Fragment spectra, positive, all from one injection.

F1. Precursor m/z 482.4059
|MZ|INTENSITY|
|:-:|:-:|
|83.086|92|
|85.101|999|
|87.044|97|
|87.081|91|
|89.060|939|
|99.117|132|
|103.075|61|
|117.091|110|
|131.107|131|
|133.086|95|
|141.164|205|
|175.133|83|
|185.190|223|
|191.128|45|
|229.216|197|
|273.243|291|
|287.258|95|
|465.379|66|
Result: Tentatively CCCCCCCCCCCCCOCCOCCOCCOCCOCCOCCO or a related isomer (C25H52O7, [M+NH4]+). Class: Organooxygen compounds. Elutes at 11.0 min.
Annotated peaks: 83.086 = C6H11+ | 85.101 = C6H13+ | 87.044 = C4H7O2+ | 87.081 = C5H11O+ | 99.117 = C7H15+ | 103.075 = C5H11O2+ | 117.091 = C6H13O2+ | 131.107 = C7H15O2+ | 141.164 = C10H21+ | 175.133 = C9H19O3+ | 185.190 = C12H25O+ | 191.128 = C9H19O4+ | 229.216 = C14H29O2+ | 465.379 = C25H53O7+ (NH3 lost)

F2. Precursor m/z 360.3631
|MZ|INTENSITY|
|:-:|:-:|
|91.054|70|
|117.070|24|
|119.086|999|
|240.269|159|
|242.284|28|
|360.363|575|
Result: Tentatively (4-ethylphenyl)methyl-dimethyl-tetradecylazanium, CCCCCCCCCCCCCC[N+](C)(C)Cc1ccc(CC)cc1 or a related isomer (C25H46N, [M]+). Class: Benzene and substituted derivatives. Elutes at 11.0 min.
Candidates for C25H46N [M]+, with the chance of each: (4-ethylphenyl)methyl-dimethyl-tetradecylazanium, CCCCCCCCCCCCCC[N+](C)(C)Cc1ccc(CC)cc1, p=62% | something else, p=38%
Annotated peaks: 91.054 = C7H7+ | 119.086 = C9H11+ | 240.269 = C16H34N+ | 360.363 = C25H46N+ (precursor)

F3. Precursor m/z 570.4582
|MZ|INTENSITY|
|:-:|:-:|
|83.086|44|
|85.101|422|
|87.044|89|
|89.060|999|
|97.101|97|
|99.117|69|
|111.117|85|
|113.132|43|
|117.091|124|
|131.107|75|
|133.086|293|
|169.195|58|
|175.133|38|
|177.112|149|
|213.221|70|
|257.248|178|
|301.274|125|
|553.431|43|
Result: Ion C29H64NO9+, likely [M+NH4]+ of C29H60O9; structure open. Class: Organooxygen compounds. Elutes at 11.0 min.
Candidates for C29H60O9 [M+NH4]+, with the chance of each: CCCCCCCCCCCCCOCCOCCOCCOCCOCCOCCOCCOCCO, p=24% | CCCCCCCCCCCCOCCOCCOCCOCCOCCOCCOCCOCCOC, p=4% | CC(C)CCCCCCCCCCOCCOCCOCCOCCOCCOCCOCCOCCO, p=3% | something else, p=69%
Annotated peaks: 83.086 = C6H11+ | 85.101 = C6H13+ | 87.044 = C4H7O2+ | 89.060 = C4H9O2+ | 97.101 = C7H13+ | 99.117 = C7H15+ | 111.117 = C8H15+ | 113.132 = C8H17+ | 117.091 = C6H13O2+ | 131.107 = C7H15O2+ | 133.086 = C6H13O3+ | 169.195 = C12H25+ | 177.112 = C8H17O4+ | 213.221 = C14H29O+ | 257.248 = C16H33O2+ | 301.274 = C18H37O3+ | 553.431 = C29H61O9+ (NH3 lost)

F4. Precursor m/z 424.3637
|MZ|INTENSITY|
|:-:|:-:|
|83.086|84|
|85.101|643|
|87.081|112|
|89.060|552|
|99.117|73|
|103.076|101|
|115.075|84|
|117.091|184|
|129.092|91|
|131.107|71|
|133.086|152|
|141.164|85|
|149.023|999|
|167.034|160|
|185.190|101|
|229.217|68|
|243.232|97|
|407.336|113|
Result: Composition C22H50NO6+; not identified further. Class: Organooxygen compounds. Elutes at 11.0 min.
Annotated peaks: 83.086 = C6H11+ | 85.101 = C6H13+ | 87.081 = C5H11O+ | 99.117 = C7H15+ | 103.076 = C5H11O2+ | 115.075 = C6H11O2+ | 117.091 = C6H13O2+ | 129.092 = C7H13O2+ | 131.107 = C7H15O2+ | 141.164 = C10H21+ | 185.190 = C12H25O+ | 229.217 = C14H29O2+ | 407.336 = C22H47O6+ (NH3 lost)

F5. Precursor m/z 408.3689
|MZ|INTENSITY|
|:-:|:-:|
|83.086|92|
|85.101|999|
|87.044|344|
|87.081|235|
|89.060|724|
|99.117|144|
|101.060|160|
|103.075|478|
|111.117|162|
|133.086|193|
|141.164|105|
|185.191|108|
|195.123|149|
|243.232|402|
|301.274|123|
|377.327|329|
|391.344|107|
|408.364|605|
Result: Mass differences fit CH5N to 377.327. By mass alone: 141.164 C10H21+, 133.086 C6H13O3+, 111.117 C8H15+, 103.075 C5H11O2+, 101.060 C5H9O2+, 99.117 C7H15+, 89.060 C4H9O2+, 87.081 C5H11O+, 87.044 C4H7O2+, 85.101 C6H13+, 83.086 C6H11+. Commonly read as 133.086 (polyethylene glycol unit), 89.060 (polyethylene glycol unit), though other structures fit. Elutes at 11.1 min.

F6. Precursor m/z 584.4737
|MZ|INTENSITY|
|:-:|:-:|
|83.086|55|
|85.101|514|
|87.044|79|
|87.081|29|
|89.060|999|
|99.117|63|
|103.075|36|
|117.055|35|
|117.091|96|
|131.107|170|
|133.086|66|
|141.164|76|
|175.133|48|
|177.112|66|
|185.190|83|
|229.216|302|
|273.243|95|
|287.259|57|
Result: Tentatively CCCCCCCCCCCCCCOCCOCCOCCOCCOCCOCCOCCOCCO or a related isomer (C30H62O9, [M+NH4]+). Class: Organooxygen compounds. Elutes at 11.1 min.
Annotated peaks: 83.086 = C6H11+ | 85.101 = C6H13+ | 87.044 = C4H7O2+ | 89.060 = C4H9O2+ | 99.117 = C7H15+ | 117.091 = C6H13O2+ | 131.107 = C7H15O2+ | 133.086 = C6H13O3+ | 141.164 = C10H21+ | 175.133 = C9H19O3+ | 177.112 = C8H17O4+ | 185.190 = C12H25O+ | 229.216 = C14H29O2+ | 273.243 = C16H33O3+ | 287.259 = C17H35O3+

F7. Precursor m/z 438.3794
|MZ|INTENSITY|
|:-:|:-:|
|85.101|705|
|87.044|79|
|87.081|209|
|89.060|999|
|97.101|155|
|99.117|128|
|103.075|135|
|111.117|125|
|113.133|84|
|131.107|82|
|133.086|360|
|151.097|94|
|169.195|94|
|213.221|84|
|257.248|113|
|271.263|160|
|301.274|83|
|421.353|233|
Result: Tentatively 2-[2-[2-[2-(2-tridecoxyethoxy)ethoxy]ethoxy]ethoxy]ethanol, CCCCCCCCCCCCCOCCOCCOCCOCCOCCO or a related isomer (C23H48O6, [M+NH4]+). Class: Organooxygen compounds. This scan alone may not settle the call. Elutes at 11.1 min.
Candidates for C23H48O6 [M+NH4]+, with the chance of each: 2-[2-[2-[2-(2-tridecoxyethoxy)ethoxy]ethoxy]ethoxy]ethanol, CCCCCCCCCCCCCOCCOCCOCCOCCOCCO, p=26% | something else, p=74%
Annotated peaks: 85.101 = C6H13+ | 87.044 = C4H7O2+ | 87.081 = C5H11O+ | 97.101 = C7H13+ | 99.117 = C7H15+ | 103.075 = C5H11O2+ | 111.117 = C8H15+ | 113.133 = C8H17+ | 131.107 = C7H15O2+ | 151.097 = C6H15O4+ | 169.195 = C12H25+ | 213.221 = C14H29O+ | 421.353 = C23H49O6+ (NH3 lost)

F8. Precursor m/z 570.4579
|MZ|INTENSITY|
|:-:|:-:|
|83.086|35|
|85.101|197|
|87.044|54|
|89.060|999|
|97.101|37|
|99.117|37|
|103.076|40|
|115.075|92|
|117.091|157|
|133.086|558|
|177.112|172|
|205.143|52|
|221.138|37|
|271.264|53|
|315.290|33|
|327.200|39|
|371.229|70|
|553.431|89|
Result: Ion C29H64NO9+, likely [M+NH4]+ of C29H60O9; structure open. Class: Organooxygen compounds. Elutes at 11.1 min.
Candidates for C29H60O9 [M+NH4]+, with the chance of each: CCCCCCCCCCCCCOCCOCCOCCOCCOCCOCCOCCOCCO, p=24% | CCCCCCCCCCCCOCCOCCOCCOCCOCCOCCOCCOCCOC, p=4% | CC(C)CCCCCCCCCCOCCOCCOCCOCCOCCOCCOCCOCCO, p=3% | something else, p=69%
Annotated peaks: 85.101 = C6H13+ | 87.044 = C4H7O2+ | 89.060 = C4H9O2+ | 103.076 = C5H11O2+ | 115.075 = C6H11O2+ | 117.091 = C6H13O2+ | 133.086 = C6H13O3+ | 177.112 = C8H17O4+ | 205.143 = C10H21O4+ | 271.264 = C17H35O2+ | 371.229 = C16H35O9+ | 553.431 = C29H61O9+ (NH3 lost)

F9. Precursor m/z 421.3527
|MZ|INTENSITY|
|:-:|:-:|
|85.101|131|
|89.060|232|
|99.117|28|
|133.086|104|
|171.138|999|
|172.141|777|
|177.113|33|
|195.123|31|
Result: Ion C23H49O6+, likely [M+H]+ of C23H48O6; structure open. Elutes at 11.1 min.
Candidates for C23H48O6 [M+H]+, with the chance of each: 2-[2-[2-[2-(2-tridecoxyethoxy)ethoxy]ethoxy]ethoxy]ethanol, CCCCCCCCCCCCCOCCOCCOCCOCCOCCO, p=26% | something else, p=74%
Annotated peaks: 85.101 = C6H13+ | 171.138 = C10H19O2+

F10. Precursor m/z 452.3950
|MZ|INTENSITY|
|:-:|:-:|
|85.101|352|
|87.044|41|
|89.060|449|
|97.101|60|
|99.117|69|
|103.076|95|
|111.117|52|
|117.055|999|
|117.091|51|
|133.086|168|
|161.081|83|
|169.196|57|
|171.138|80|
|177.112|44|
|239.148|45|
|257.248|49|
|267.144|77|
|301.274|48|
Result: Ion C24H54NO6+, likely [M+NH4]+ of C24H50O6; structure open. Class: Organooxygen compounds. Elutes at 11.2 min.
Candidates for C24H50O6 [M+NH4]+, with the chance of each: CCCCCCCCCCCCCCOCCOCCOCCOCCOCCO, p=26% | CCCCCCCCCCCCCOCCOCCOCCOCCOCCOC, p=9% | something else, p=65%
Annotated peaks: 85.101 = C6H13+ | 87.044 = C4H7O2+ | 97.101 = C7H13+ | 99.117 = C7H15+ | 103.076 = C5H11O2+ | 111.117 = C8H15+ | 117.055 = C5H9O3+ | 117.091 = C6H13O2+ | 161.081 = C7H13O4+ | 169.196 = C12H25+ | 171.138 = C10H19O2+ | 239.148 = C10H23O6+

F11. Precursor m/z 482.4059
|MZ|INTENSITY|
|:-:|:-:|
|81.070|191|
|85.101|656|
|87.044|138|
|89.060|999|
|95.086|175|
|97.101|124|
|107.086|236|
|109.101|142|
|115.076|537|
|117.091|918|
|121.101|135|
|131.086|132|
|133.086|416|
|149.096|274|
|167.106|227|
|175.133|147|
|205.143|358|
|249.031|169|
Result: Ion C25H56NO7+, likely [M+NH4]+ of C25H52O7; structure open. Class: Organooxygen compounds. Elutes at 11.2 min.
Annotated peaks: 81.070 = C6H9+ | 85.101 = C6H13+ | 87.044 = C4H7O2+ | 95.086 = C7H11+ | 97.101 = C7H13+ | 107.086 = C8H11+ | 109.101 = C8H13+ | 115.076 = C6H11O2+ | 117.091 = C6H13O2+ | 121.101 = C9H13+ | 131.086 = C10H11+ | 149.096 = C10H13O+ | 167.106 = C10H15O2+ | 175.133 = C9H19O3+ | 205.143 = C10H21O4+

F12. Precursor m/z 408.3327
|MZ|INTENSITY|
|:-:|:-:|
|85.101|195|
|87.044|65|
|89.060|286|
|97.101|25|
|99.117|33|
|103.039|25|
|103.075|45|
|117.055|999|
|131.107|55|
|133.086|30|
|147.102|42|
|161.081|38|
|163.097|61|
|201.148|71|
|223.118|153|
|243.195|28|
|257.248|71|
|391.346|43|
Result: Likely methyl 2-[2-[2-(2-dodecoxyethoxy)ethoxy]ethoxy]acetate, CCCCCCCCCCCCOCCOCCOCCOCC(=O)OC or a close isomer (C21H42O6, [M+NH4]+). Class: Carboxylic acids and derivatives. Elutes at 11.2 min.
Candidates for C21H42O6 [M+NH4]+, with the chance of each: methyl 2-[2-[2-(2-dodecoxyethoxy)ethoxy]ethoxy]acetate, CCCCCCCCCCCCOCCOCCOCCOCC(=O)OC, p=71% | something else, p=29%
Annotated peaks: 85.101 = C6H13+ | 87.044 = C4H7O2+ | 103.075 = C5H11O2+ | 117.055 = C5H9O3+ | 131.107 = C7H15O2+ | 147.102 = C7H15O3+ | 163.097 = C7H15O4+ | 201.148 = C11H21O3+ | 223.118 = C9H19O6+ | 257.248 = C16H33O2+

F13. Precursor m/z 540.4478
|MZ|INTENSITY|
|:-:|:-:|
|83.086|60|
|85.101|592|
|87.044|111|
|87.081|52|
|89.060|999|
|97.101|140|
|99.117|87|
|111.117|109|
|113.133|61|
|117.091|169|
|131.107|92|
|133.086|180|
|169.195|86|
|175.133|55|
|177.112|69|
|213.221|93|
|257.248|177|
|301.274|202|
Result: Tentatively CCCCCCCCCCCCCCOCCOCCOCCOCCOCCOCCOCCO or a related isomer (C28H58O8, [M+NH4]+). Class: Organooxygen compounds. Elutes at 11.2 min.
Candidates for C28H58O8 [M+NH4]+, with the chance of each: CCCCCCCCCCCCCCOCCOCCOCCOCCOCCOCCOCCO, p=16% | CCCCCCCCCCCCOCC(C)OCC(C)OCCOCCOCCOCCOCCO, p=6% | something else, p=78%
Annotated peaks: 83.086 = C6H11+ | 85.101 = C6H13+ | 87.044 = C4H7O2+ | 87.081 = C5H11O+ | 97.101 = C7H13+ | 99.117 = C7H15+ | 111.117 = C8H15+ | 113.133 = C8H17+ | 117.091 = C6H13O2+ | 131.107 = C7H15O2+ | 169.195 = C12H25+ | 175.133 = C9H19O3+ | 213.221 = C14H29O+ | 257.248 = C16H33O2+

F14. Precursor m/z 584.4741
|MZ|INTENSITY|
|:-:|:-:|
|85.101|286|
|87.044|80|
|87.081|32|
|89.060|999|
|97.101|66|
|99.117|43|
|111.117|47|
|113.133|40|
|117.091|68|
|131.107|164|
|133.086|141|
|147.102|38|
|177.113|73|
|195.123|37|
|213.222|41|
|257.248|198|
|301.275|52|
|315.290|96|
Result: Tentatively CCCCCCCCOCCOCCOCCOCCOCCOCCOCCOCCOCCCCCC or a related isomer (C30H62O9, [M+NH4]+). Class: Organooxygen compounds. Elutes at 11.2 min.
Annotated peaks: 85.101 = C6H13+ | 87.044 = C4H7O2+ | 89.060 = C4H9O2+ | 97.101 = C7H13+ | 99.117 = C7H15+ | 111.117 = C8H15+ | 117.091 = C6H13O2+ | 131.107 = C7H15O2+ | 133.086 = C6H13O3+ | 177.113 = C8H17O4+ | 213.222 = C14H29O+ | 257.248 = C16H33O2+ | 301.275 = C18H37O3+ | 315.290 = C19H39O3+

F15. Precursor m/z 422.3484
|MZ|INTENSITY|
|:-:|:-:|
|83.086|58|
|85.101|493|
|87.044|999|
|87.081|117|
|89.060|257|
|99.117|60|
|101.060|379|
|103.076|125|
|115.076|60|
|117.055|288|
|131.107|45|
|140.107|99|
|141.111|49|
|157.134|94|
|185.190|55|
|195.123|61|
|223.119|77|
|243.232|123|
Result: Ion C22H48NO6+, likely [M+NH4]+ of C22H44O6; structure open. Elutes at 11.2 min.
Candidates for C22H44O6 [M+NH4]+, with the chance of each: methyl 2-[2-[2-(2-tridecoxyethoxy)ethoxy]ethoxy]acetate, CCCCCCCCCCCCCOCCOCCOCCOCC(=O)OC, p=13% | methyl 3-[2-[2-(2-dodecoxyethoxy)ethoxy]ethoxy]propanoate, CCCCCCCCCCCCOCCOCCOCCOCCC(=O)OC, p=5% | something else, p=82%
Annotated peaks: 83.086 = C6H11+ | 85.101 = C6H13+ | 87.044 = C4H7O2+ | 87.081 = C5H11O+ | 99.117 = C7H15+ | 101.060 = C5H9O2+ | 103.076 = C5H11O2+ | 115.076 = C6H11O2+ | 117.055 = C5H9O3+ | 131.107 = C7H15O2+ | 185.190 = C12H25O+ | 195.123 = C8H19O5+ | 223.119 = C9H19O6+ | 243.232 = C15H31O2+

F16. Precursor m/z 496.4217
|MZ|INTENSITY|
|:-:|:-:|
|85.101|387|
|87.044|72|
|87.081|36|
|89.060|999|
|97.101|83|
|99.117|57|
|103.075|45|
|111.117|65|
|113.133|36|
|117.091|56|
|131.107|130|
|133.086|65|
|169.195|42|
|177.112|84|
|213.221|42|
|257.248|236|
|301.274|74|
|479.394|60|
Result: Tentatively 3,6,9,12,15,18-Hexaoxadotriacontan-1-ol, CCCCCCCCCCCCCCOCCOCCOCCOCCOCCOCCO or a related isomer (C26H54O7, [M+NH4]+). Class: Organooxygen compounds. Elutes at 11.2 min.
Candidates for C26H54O7 [M+NH4]+, with the chance of each: 3,6,9,12,15,18-Hexaoxadotriacontan-1-ol, CCCCCCCCCCCCCCOCCOCCOCCOCCOCCOCCO, p=29% | CCCCCCCCCCCCOCCOCCOCCOCCOCC(C)OCC(C)O (in silico), p=4% | something else, p=67%
Annotated peaks: 85.101 = C6H13+ | 87.044 = C4H7O2+ | 97.101 = C7H13+ | 99.117 = C7H15+ | 103.075 = C5H11O2+ | 111.117 = C8H15+ | 117.091 = C6H13O2+ | 131.107 = C7H15O2+ | 169.195 = C12H25+ | 213.221 = C14H29O+ | 257.248 = C16H33O2+ | 479.394 = C26H55O7+ (NH3 lost)

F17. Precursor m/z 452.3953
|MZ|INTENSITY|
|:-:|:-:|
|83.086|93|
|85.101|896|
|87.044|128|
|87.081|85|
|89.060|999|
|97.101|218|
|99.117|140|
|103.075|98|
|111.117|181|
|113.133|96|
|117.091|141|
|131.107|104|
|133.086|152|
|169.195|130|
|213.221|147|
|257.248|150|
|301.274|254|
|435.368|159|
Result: Tentatively CCCCCCCCCCCCCCOCCOCCOCCOCCOCCO or a related isomer (C24H50O6, [M+NH4]+). Class: Organooxygen compounds. Elutes at 11.3 min.
Annotated peaks: 83.086 = C6H11+ | 85.101 = C6H13+ | 87.044 = C4H7O2+ | 87.081 = C5H11O+ | 97.101 = C7H13+ | 99.117 = C7H15+ | 103.075 = C5H11O2+ | 111.117 = C8H15+ | 113.133 = C8H17+ | 117.091 = C6H13O2+ | 131.107 = C7H15O2+ | 169.195 = C12H25+ | 213.221 = C14H29O+ | 435.368 = C24H51O6+ (NH3 lost)

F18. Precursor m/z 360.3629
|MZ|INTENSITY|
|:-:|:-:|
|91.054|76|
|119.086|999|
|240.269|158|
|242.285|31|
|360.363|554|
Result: Tentatively (4-ethylphenyl)methyl-dimethyl-tetradecylazanium, CCCCCCCCCCCCCC[N+](C)(C)Cc1ccc(CC)cc1 or a related isomer (C25H46N, [M]+). Class: Benzene and substituted derivatives. Elutes at 11.3 min.
Candidates for C25H46N [M]+, with the chance of each: (4-ethylphenyl)methyl-dimethyl-tetradecylazanium, CCCCCCCCCCCCCC[N+](C)(C)Cc1ccc(CC)cc1, p=62% | something else, p=38%
Annotated peaks: 91.054 = C7H7+ | 119.086 = C9H11+ | 240.269 = C16H34N+ | 360.363 = C25H46N+ (precursor)

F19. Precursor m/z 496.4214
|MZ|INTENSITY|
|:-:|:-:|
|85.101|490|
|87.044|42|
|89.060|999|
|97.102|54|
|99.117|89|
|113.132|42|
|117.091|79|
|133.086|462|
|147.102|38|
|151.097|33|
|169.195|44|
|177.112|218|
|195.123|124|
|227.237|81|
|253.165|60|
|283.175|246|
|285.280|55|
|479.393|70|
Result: Tentatively 3,6,9,12,15,18-Hexaoxadotriacontan-1-ol, CCCCCCCCCCCCCCOCCOCCOCCOCCOCCOCCO or a related isomer (C26H54O7, [M+NH4]+). Class: Organooxygen compounds. Elutes at 11.3 min.
Candidates for C26H54O7 [M+NH4]+, with the chance of each: 3,6,9,12,15,18-Hexaoxadotriacontan-1-ol, CCCCCCCCCCCCCCOCCOCCOCCOCCOCCOCCO, p=57% | something else, p=43%
Annotated peaks: 85.101 = C6H13+ | 87.044 = C4H7O2+ | 97.102 = C7H13+ | 99.117 = C7H15+ | 113.132 = C8H17+ | 117.091 = C6H13O2+ | 169.195 = C12H25+ | 195.123 = C8H19O5+ | 227.237 = C15H31O+ | 253.165 = C11H25O6+ | 283.175 = C12H27O7+ | 479.393 = C26H55O7+ (NH3 lost)

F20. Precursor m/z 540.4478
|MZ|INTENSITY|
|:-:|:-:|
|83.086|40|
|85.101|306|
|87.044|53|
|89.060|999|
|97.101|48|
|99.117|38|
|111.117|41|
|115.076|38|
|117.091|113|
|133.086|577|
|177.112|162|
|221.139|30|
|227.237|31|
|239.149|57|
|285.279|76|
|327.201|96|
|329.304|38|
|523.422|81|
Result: Tentatively CCCCCCCCCCCCCCOCCOCCOCCOCCOCCOCCOCCO or a related isomer (C28H58O8, [M+NH4]+). Class: Organooxygen compounds. Elutes at 11.3 min.
Candidates for C28H58O8 [M+NH4]+, with the chance of each: CCCCCCCCCCCCCCOCCOCCOCCOCCOCCOCCOCCO, p=52% | something else, p=48%
Annotated peaks: 85.101 = C6H13+ | 87.044 = C4H7O2+ | 97.101 = C7H13+ | 111.117 = C8H15+ | 117.091 = C6H13O2+ | 239.149 = C10H23O6+ | 285.279 = C18H37O2+ | 327.201 = C14H31O8+ | 523.422 = C28H59O8+ (NH3 lost)

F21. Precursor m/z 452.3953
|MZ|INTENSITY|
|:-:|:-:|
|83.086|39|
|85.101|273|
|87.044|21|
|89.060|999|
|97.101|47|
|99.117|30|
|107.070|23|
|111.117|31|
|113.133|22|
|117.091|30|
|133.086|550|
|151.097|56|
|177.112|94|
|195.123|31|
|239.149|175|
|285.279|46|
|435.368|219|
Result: Tentatively CCCCCCCCCCCCCCOCCOCCOCCOCCOCCO or a related isomer (C24H50O6, [M+NH4]+). Class: Organooxygen compounds. Elutes at 11.4 min.
Candidates for C24H50O6 [M+NH4]+, with the chance of each: CCCCCCCCCCCCCCOCCOCCOCCOCCOCCO, p=54% | something else, p=46%
Annotated peaks: 85.101 = C6H13+ | 97.101 = C7H13+ | 151.097 = C6H15O4+ | 239.149 = C10H23O6+ | 435.368 = C24H51O6+ (NH3 lost)

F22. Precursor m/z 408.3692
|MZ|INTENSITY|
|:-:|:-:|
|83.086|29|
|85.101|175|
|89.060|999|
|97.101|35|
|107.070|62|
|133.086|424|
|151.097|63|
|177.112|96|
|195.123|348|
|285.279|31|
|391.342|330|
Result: Tentatively 2-[2-[2-(2-tetradecoxyethoxy)ethoxy]ethoxy]ethanol, CCCCCCCCCCCCCCOCCOCCOCCOCCO or a related isomer (C22H46O5, [M+NH4]+). Class: Organooxygen compounds. Elutes at 11.4 min.
Candidates for C22H46O5 [M+NH4]+, with the chance of each: 2-[2-[2-(2-tetradecoxyethoxy)ethoxy]ethoxy]ethanol, CCCCCCCCCCCCCCOCCOCCOCCOCCO, p=69% | something else, p=31%
Annotated peaks: 85.101 = C6H13+ | 107.070 = C4H11O3+ | 151.097 = C6H15O4+ | 195.123 = C8H19O5+ | 391.342 = C22H47O5+ (NH3 lost)

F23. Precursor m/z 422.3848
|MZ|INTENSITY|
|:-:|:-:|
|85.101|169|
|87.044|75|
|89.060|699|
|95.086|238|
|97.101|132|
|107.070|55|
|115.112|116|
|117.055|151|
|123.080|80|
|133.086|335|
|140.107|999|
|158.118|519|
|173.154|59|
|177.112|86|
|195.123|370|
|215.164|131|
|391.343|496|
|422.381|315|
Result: Composition C23H52NO5+; not identified further. Class: Organooxygen compounds. This scan alone may not settle the call. Elutes at 11.4 min.
Annotated peaks: 85.101 = C6H13+ | 87.044 = C4H7O2+ | 95.086 = C7H11+ | 97.101 = C7H13+ | 107.070 = C4H11O3+ | 115.112 = C7H15O+ | 117.055 = C5H9O3+ | 123.080 = C8H11O+ | 158.118 = C8H16NO2+ | 173.154 = C10H21O2+ | 195.123 = C8H19O5+ | 215.164 = C12H23O3+ | 391.343 = C22H47O5+ (CH5N lost) | 422.381 = C23H52NO5+ (precursor)

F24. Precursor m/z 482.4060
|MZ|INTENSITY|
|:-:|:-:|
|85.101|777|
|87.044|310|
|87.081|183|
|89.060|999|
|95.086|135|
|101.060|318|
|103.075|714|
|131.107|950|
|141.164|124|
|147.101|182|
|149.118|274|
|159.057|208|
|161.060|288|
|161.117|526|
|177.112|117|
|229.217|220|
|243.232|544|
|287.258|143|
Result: Ion C25H56NO7+, likely [M+NH4]+ of C25H52O7; structure open. This scan alone may not settle the call. Elutes at 11.4 min.
Annotated peaks: 85.101 = C6H13+ | 87.044 = C4H7O2+ | 87.081 = C5H11O+ | 95.086 = C7H11+ | 101.060 = C5H9O2+ | 103.075 = C5H11O2+ | 131.107 = C7H15O2+ | 141.164 = C10H21+ | 147.101 = C7H15O3+ | 149.118 = C7H17O3+ | 161.117 = C8H17O3+ | 229.217 = C14H29O2+ | 243.232 = C15H31O2+

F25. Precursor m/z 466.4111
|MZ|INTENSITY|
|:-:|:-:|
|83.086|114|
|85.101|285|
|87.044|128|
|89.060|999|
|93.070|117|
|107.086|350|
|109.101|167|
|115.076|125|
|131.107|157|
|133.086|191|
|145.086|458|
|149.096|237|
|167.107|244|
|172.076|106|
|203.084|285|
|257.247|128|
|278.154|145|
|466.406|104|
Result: Ion C25H56NO6+, likely [M+NH4]+ of C25H52O6; structure open. Class: Organooxygen compounds. This scan alone may not settle the call. Elutes at 11.4 min.
Candidates for C25H52O6 [M+NH4]+, with the chance of each: CCCCCCCCCCCCOCCOCCOCC(C)OCC(C)OCC(C)O (in silico), p=9% | CCCCCCCCCCCCOCC(C)OCC(C)OCC(C)OCCOCCO, p=5% | something else, p=86%
Annotated peaks: 83.086 = C6H11+ | 85.101 = C6H13+ | 87.044 = C4H7O2+ | 93.070 = C7H9+ | 107.086 = C8H11+ | 109.101 = C8H13+ | 115.076 = C6H11O2+ | 131.107 = C7H15O2+ | 145.086 = C7H13O3+ | 149.096 = C10H13O+ | 167.107 = C10H15O2+ | 466.406 = C25H56NO6+ (precursor)

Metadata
Source given for the study: environmental samples
Instrument: Q Exactive
Preparation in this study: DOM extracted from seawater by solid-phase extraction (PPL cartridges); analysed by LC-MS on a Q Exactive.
Extract: solid-phase extraction (PPL)
Method: Q Exactive LC-MS
Material: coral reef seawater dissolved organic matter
Setting: coral reef
Title: DOM - Curacao Coral Reef
Tags: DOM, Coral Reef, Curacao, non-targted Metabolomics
